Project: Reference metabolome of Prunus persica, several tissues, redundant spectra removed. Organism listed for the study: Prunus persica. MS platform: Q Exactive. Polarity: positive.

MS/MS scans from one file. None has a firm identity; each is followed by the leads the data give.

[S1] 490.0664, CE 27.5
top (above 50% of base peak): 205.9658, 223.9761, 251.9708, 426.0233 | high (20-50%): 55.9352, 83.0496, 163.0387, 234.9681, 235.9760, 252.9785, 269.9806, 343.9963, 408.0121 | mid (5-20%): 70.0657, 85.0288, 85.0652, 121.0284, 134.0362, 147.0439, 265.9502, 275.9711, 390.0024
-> Likely inorganic or metal-containing ion. (p = 0.80)

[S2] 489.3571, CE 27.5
top (above 50% of base peak): 81.0704 [C6H9+], 83.0497 [C5H7O+], 93.0703 [C7H9+], 95.0859 [C7H11+], 105.0701 [C8H9+], 107.0858 [C8H11+], 119.0856 [C9H11+], 121.1013 [C9H13+], 133.1011 [C10H13+], 145.1010 [C11H13+], 159.1168 [C12H15+], 201.1634 [C15H21+] | high (20-50%): 67.0550 [C5H7+], 109.1014 [C8H13+], 135.1167 [C10H15+], 147.1164 [C11H15+], 161.1324 [C12H17+], 187.1476 [C14H19+], 189.1633 [C14H21+], 215.1794 [C16H23+], 407.3306 [C29H43O+ loss of CH6O4], 453.3345
-> Ion C30H49O5+, likely [M+H]+ of C30H48O5; structure open. Class: Prenol lipids. (p = 0.95).
Ranked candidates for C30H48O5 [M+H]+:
  0.11 euscaphic acid, CC1CCC2(C(=O)O)CCC3(C)C(=CCC4C5(C)CC(O)C(O)C(C)(C)C5CCC43C)C2C1(C)O
  0.09 Asiatic Acid, CC1CCC2(C(=O)O)CCC3(C)C(=CCC4C5(C)CC(O)C(O)C(C)(CO)C5CCC43C)C2C1C
  0.05 CC1CC(C(=O)O)C2CCC3(C)C(=CCC4C5(C)CC(O)C(O)C(C)(CO)C5CCC43C)C2C1C
  0.03 CC1CCC2(C(=O)O)CCC3(C)C(=CCC4C5(C)CCC(O)(O)C(C)(CO)C5CCC43C)C2C1C
  0.03 arjunic acid, CC1(C)CCC2(C(=O)O)CCC3(C)C(=CCC4C5(C)CC(O)C(O)C(C)(C)C5CCC43C)C2C1O
  0.69 other

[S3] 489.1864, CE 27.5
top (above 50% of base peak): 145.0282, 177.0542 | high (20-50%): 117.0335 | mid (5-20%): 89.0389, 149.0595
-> Formula candidates: C27H30NaO7+ 0.12. Fragments with one fitting formula: 89.0389 C7H5+.

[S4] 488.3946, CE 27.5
top (above 50% of base peak): 67.0549 [C5H7+], 81.0704 [C6H9+], 93.0702 [C7H9+], 95.0858 [C7H11+] | high (20-50%): 55.0550 [C4H7+], 69.0705 [C5H9+], 79.0548 [C6H7+], 105.0701 [C8H9+], 107.0859 [C8H11+], 109.1014 [C8H13+], 119.0854 [C9H11+], 121.1012 [C9H13+], 279.2313, 417.3347, 453.3580 [C27H49O5+ loss of H2O + NH3] | mid (5-20%): 83.0861 [C6H11+], 91.0547 [C7H7+], 97.1015 [C7H13+], 133.1007 [C10H13+], 135.1163 [C10H15+], 139.1120 [C9H15O+], 261.2204
-> Best ion formula, uncertain: C27H54NO6+. (p = 0.59)

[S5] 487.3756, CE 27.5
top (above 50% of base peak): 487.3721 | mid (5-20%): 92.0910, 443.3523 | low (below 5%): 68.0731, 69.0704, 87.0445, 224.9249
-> Fragments with one fitting formula: 87.0445 C4H7O2+, 69.0704 C5H9+.

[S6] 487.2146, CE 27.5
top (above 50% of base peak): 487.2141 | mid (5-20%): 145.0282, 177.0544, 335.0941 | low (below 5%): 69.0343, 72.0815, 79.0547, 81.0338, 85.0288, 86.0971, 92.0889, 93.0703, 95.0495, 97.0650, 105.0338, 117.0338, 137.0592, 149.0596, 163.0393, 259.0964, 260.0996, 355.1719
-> Mass differences fit C5H8O4 to 355.1719. Fragments with one fitting formula: 97.0650 C6H9O+, 95.0495 C6H7O+, 93.0703 C7H9+, 86.0971 C5H12N+, 85.0288 C4H5O2+, 81.0338 C5H5O+, 79.0547 C6H7+, 72.0815 C4H10N+.

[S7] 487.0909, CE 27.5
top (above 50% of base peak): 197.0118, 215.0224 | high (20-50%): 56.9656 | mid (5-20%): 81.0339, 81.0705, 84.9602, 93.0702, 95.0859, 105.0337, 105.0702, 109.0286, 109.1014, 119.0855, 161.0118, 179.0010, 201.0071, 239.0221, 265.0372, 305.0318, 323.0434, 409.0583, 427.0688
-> Formula candidates: C20H23O12S+ 0.77. Top candidate: [M+H]+ of C20H22O12S. Assuming C20H23O12S+: fragments: 427.0688 C18H19O10S+, 409.0583 C18H17O9S+, 323.0434 C11H15O9S+, 305.0318 C11H13O8S+, 265.0372 C9H13O7S+, 239.0221 C7H11O7S+, 215.0224 C5H11O7S+, 201.0071 C4H9O7S+, 197.0118 C5H9O6S+, 179.0010 C5H7O5S+, 119.0855 C9H11+, 109.1014 C8H13+, 109.0286 C6H5O2+, 105.0702 C8H9+, 105.0337 C7H5O+, 95.0859 C7H11+, 93.0702 C7H9+, 81.0705 C6H9+, 81.0339 C5H5O+.

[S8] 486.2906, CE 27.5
top (above 50% of base peak): 85.0288 [C4H5O2+] | high (20-50%): 97.0286 [C5H5O2+], 145.0493 [C6H9O4+] | mid (5-20%): 57.0342 [C3H5O+], 61.0291 [C2H5O2+], 69.0341 [C4H5O+], 81.0339 [C5H5O+], 109.0286 [C6H5O2+], 127.0388 [C6H7O3+], 163.0598 [C6H11O5+] | low (below 5%): 73.0290, 91.0393 [C3H7O3+], 99.0442
-> Tentatively CCCCCCCCCOC1OC(CO)C(OC2OC(CO)C(O)C(O)C2O)C(O)C1O or a related isomer (C21H40O11, [M+NH4]+). Class: Fatty Acyls. (p = 0.51).
Ranked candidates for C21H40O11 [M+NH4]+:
  0.14 CCCCCCCCCOC1OC(CO)C(OC2OC(CO)C(O)C(O)C2O)C(O)C1O
  0.86 other

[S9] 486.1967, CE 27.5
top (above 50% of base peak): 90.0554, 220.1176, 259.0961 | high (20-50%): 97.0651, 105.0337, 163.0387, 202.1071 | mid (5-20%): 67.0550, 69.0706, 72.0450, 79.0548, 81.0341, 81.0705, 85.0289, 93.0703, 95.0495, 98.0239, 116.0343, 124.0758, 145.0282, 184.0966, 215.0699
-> Formula candidates: C22H32NO11+ 0.87. Assuming C22H32NO11+: main product ions: 259.0961 C15H15O4+, 220.1176 C9H18NO5+, 215.0699 C13H11O3+, 202.1071 C9H16NO4+, 184.0966 C9H14NO3+, 163.0387 C9H7O3+, 145.0282 C9H5O2+, 105.0337 C7H5O+, 97.0651 C6H9O+, 95.0495 C6H7O+, 93.0703 C7H9+, 85.0289 C4H5O2+, 81.0705 C6H9+, 81.0341 C5H5O+, 79.0548 C6H7+, 69.0706 C5H9+, 67.0550 C5H7+.

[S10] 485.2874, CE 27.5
top (above 50% of base peak): 57.0707 [C4H9+], 313.2732 [C19H37O3+] | high (20-50%): 71.0862 [C5H11+] | mid (5-20%): 55.0550 [C4H7+], 57.0343 [C3H5O+], 67.0550 [C5H7+], 69.0705 [C5H9+], 81.0704 [C6H9+], 83.0860 [C6H11+], 85.1017 [C6H13+], 92.0890, 95.0859 [C7H11+], 98.9845 [H4O4P+], 109.1013 [C8H13+] | low (below 5%): 89.0602 [C4H9O2+], 93.0703, 97.1016 [C7H13+], 119.0854 [C9H11+], 155.0102 [C3H8O5P+]
-> A weak lead: LPG 16:0, C22H45O9P, [M+H]+. (p = 0.67)

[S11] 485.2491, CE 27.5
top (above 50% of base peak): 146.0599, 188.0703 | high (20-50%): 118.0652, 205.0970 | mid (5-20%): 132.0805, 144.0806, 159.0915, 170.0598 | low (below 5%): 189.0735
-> Formula candidates: C23H37N2O9+ 0.61. Assuming C23H37N2O9+: peaks explained: 205.0970 C11H13N2O2+, 188.0703 C11H10NO2+, 170.0598 C11H8NO+, 159.0915 C10H11N2+, 146.0599 C9H8NO+, 144.0806 C10H10N+, 132.0805 C9H10N+, 118.0652 C8H8N+.

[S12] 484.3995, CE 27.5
top (above 50% of base peak): 137.0596 [C8H9O2+] | high (20-50%): 57.0708 [C4H9+], 69.0707 [C5H9+], 70.0659 [C4H8N+], 71.0862 [C5H11+], 81.0704 [C6H9+], 83.0859 [C6H11+], 88.0760 [C4H10NO+], 92.0888, 95.0860 [C7H11+], 102.0916 [C5H12NO+], 125.0596 [C7H9O2+], 200.2006 [C12H26NO+], 228.2322 [C14H30NO+], 283.2626 [C18H35O2+], 311.2945 [C20H39O2+], 389.3406 [C26H45O2+ loss of C2H9NO3], 407.3489 | mid (5-20%): 55.0550 [C4H7+], 109.0649 [C7H9O+], 147.1169 [C11H15+], 175.1113 [C12H15O+]
-> Best ion formula, uncertain: C28H54NO5+. (p = 0.80)

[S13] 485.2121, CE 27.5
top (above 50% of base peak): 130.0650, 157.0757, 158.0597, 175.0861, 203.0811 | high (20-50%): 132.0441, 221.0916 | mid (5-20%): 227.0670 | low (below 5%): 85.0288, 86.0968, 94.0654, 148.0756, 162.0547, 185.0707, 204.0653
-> Formula candidates: C22H33N2O10+ 0.48. Fragments with one fitting formula: 157.0757 C10H9N2+, 130.0650 C9H8N+. Possible markers: 130.0650 (indole methylene).

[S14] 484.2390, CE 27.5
top (above 50% of base peak): 137.0960 [C9H13O+], 165.0908 [C10H13O2+] | high (20-50%): 109.1014 [C8H13+], 309.1327 | mid (5-20%): 67.0549 [C5H7+], 69.0342 [C4H5O+], 81.0340 [C5H5O+], 81.0704 [C6H9+], 85.0290 [C4H5O2+], 86.0969, 93.0702 [C7H9+], 95.0858 [C7H11+], 97.0286 [C5H5O2+], 104.1072, 105.0338 [C7H5O+], 109.0286 [C6H5O2+], 124.9997, 127.0391 [C6H7O3+], 155.1065 [C9H15O2+], 184.0729 [C9H12O4+•], 327.1439, 377.0170
-> Best ion formula, uncertain: C20H38NO12+. (p = 0.57)

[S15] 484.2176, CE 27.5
top (above 50% of base peak): 137.0960 [C9H13O+] | high (20-50%): 109.1014 [C8H13+], 165.0908 [C10H13O2+], 309.1324 [C16H21O6+] | mid (5-20%): 67.0549 [C5H7+], 69.0342 [C4H5O+], 81.0340 [C5H5O+], 81.0704 [C6H9+], 95.0495 [C6H7O+], 95.0859 [C7H11+], 107.0856 [C8H11+], 109.0287 [C6H5O2+], 119.0855 [C9H11+], 127.0391 [C6H7O3+], 201.1120 [C10H17O4+], 327.1430 [C16H23O7+] | low (below 5%): 55.0550, 85.0290 [C4H5O2+], 93.0703 [C7H9+], 97.0288 [C5H5O2+], 105.0337 [C7H5O+], 155.1063
-> Ion C23H34NO10+, likely [M+NH4]+ of C23H30O10; structure open. (p = 0.73)

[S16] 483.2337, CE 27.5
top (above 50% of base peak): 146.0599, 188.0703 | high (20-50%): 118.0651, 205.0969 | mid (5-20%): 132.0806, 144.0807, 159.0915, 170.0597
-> Fragments with one fitting formula: 159.0915 C10H11N2+, 144.0807 C10H10N+, 132.0806 C9H10N+, 118.0651 C8H8N+.

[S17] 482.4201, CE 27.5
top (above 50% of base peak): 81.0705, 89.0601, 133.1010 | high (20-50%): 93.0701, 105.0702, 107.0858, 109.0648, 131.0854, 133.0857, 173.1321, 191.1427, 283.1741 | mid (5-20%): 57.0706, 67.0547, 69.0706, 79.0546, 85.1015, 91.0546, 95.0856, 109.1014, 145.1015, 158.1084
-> Fragments with one fitting formula: 173.1321 C13H17+, 145.1015 C11H13+, 133.1010 C10H13+, 133.0857 C6H13O3+, 131.0854 C10H11+, 109.1014 C8H13+, 109.0648 C7H9O+, 107.0858 C8H11+, 105.0702 C8H9+, 95.0856 C7H11+, 93.0701 C7H9+, 91.0546 C7H7+, 89.0601 C4H9O2+, 85.1015 C6H13+, 81.0705 C6H9+, 79.0546 C6H7+, 69.0706 C5H9+, 67.0547 C5H7+, 57.0706 C4H9+. Possible markers: 133.0857 (polyethylene glycol unit), 89.0601 (polyethylene glycol unit).

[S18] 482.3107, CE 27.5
top (above 50% of base peak): 81.0704 [C6H9+], 91.0546 [C7H7+], 93.0702 [C7H9+], 105.0702 [C8H9+], 119.0854 [C9H11+] | high (20-50%): 55.0550 [C4H7+], 67.0549 [C5H7+], 79.0547 [C6H7+], 95.0494 [C6H7O+], 95.0856 [C7H11+], 107.0857 [C8H11+], 109.0648 [C7H9O+], 121.1012 [C9H13+], 131.0855 [C10H11+], 133.1012 [C10H13+], 145.1006 [C11H13+], 147.1167 [C11H15+], 157.1011 [C12H13+], 159.1162 [C12H15+] | mid (5-20%): 69.0703 [C5H9+], 85.0288 [C4H5O2+], 143.0854 [C11H11+]
-> Ion C26H44NO7+, likely [M+NH4]+ of C26H40O7; structure open. (p = 0.88)

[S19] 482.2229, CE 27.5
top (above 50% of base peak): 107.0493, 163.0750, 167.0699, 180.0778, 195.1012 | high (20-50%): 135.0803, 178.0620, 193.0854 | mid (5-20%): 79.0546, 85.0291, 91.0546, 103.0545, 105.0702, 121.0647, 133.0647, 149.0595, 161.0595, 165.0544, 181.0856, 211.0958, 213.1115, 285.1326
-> Fragments with one fitting formula: 135.0803 C9H11O+, 121.0647 C8H9O+, 107.0493 C7H7O+, 105.0702 C8H9+, 103.0545 C8H7+, 91.0546 C7H7+, 85.0291 C4H5O2+, 79.0546 C6H7+.

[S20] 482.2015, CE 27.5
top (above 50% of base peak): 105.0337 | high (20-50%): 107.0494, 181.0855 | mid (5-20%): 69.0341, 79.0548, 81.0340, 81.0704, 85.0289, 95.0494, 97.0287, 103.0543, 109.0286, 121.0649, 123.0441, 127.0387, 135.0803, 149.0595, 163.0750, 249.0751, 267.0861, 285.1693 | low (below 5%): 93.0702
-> Formula candidates: C23H32NO10+ 0.87. Top candidate: [M+NH4]+ of C23H28O10. Assuming C23H32NO10+: assigned ions: 285.1693 C15H25O5+, 267.0861 C13H15O6+, 249.0751 C13H13O5+, 181.0855 C10H13O3+, 163.0750 C10H11O2+, 149.0595 C9H9O2+, 135.0803 C9H11O+, 127.0387 C6H7O3+, 123.0441 C7H7O2+, 121.0649 C8H9O+, 109.0286 C6H5O2+, 107.0494 C7H7O+, 105.0337 C7H5O+, 103.0543 C8H7+, 97.0287 C5H5O2+, 95.0494 C6H7O+, 93.0702 C7H9+, 85.0289 C4H5O2+, 81.0704 C6H9+, 81.0340 C5H5O+, 79.0548 C6H7+, 69.0341 C4H5O+.

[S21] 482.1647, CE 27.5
top (above 50% of base peak): 105.0338 [C7H5O+] | high (20-50%): 107.0494 [C7H7O+], 181.0856 [C10H13O3+] | mid (5-20%): 69.0342 [C4H5O+], 79.0548 [C6H7+], 81.0340 [C5H5O+], 85.0289 [C4H5O2+], 95.0494 [C6H7O+], 97.0287 [C5H5O2+], 109.0287 [C6H5O2+], 121.0649 [C8H9O+], 123.0441 [C7H7O2+], 127.0390 [C6H7O3+], 163.0752 [C10H11O2+], 166.0497 [C8H8NO3+], 249.0753 [C13H13O5+], 267.0858 [C13H15O6+], 285.1694 | low (below 5%): 53.0394, 81.0704, 135.0804 [C9H11O+], 149.0596 [C9H9O2+]
-> Tentatively COc1cc(C(=O)O)cc(OC)c1OC1OC(COC(=O)c2ccccc2)C(O)C(O)C1O or a related isomer (C22H24O11, [M+NH4]+). (p = 0.51).
Ranked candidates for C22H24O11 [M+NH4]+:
  0.32 COc1cc(C(=O)O)cc(OC)c1OC1OC(COC(=O)c2ccccc2)C(O)C(O)C1O
  0.68 other

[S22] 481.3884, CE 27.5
top (above 50% of base peak): 55.0550 [C4H7+], 69.0706 [C5H9+], 81.0703 [C6H9+], 95.0858 [C7H11+], 109.1014 [C8H13+], 137.0596 [C8H9O2+], 137.0959 [C9H13O+] | high (20-50%): 67.0548 [C5H7+], 83.0860 [C6H11+], 92.0884, 107.0856 [C8H11+], 119.0855 [C9H11+], 121.1011 [C9H13+], 151.0750 [C9H11O2+], 417.3726 [C28H49O2+ loss of CH2O2 + H2O], 445.3667 [C29H49O3+ loss of 2 H2O], 463.3736 | mid (5-20%): 57.0705 [C4H9+], 93.0702 [C7H9+], 97.1016 [C7H13+], 123.1167 [C9H15+], 125.0596 [C7H9O2+]
-> Ion C29H53O5+, likely [M+H]+ of C29H52O5; structure open. (p = 0.81)
